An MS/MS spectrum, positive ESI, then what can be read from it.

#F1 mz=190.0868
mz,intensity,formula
70.0655,250,C4H8N+
105.0700,999,C8H9+
118.0656,243,C8H8N+
120.0812,567,C8H10N+
134.0716,391,
144.0815,635,C10H10N+
153.8521,246,
153.8984,205,
171.2219,188,
186.0411,206,
190.0876,207,C11H12NO2+ (precursor)
-> Likely formula C11H11NO2 ([M+H]+, ion C11H12NO2+). Estimated probability 0.79. Collision energy 60.

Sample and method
Organism or sample type: Bacteroides uniformis
Mass spectrometer: Thermo Orbitrap Exploris 480
Strain: strain C8
Medium: tryptic soy broth
Material: culture supernatant
Run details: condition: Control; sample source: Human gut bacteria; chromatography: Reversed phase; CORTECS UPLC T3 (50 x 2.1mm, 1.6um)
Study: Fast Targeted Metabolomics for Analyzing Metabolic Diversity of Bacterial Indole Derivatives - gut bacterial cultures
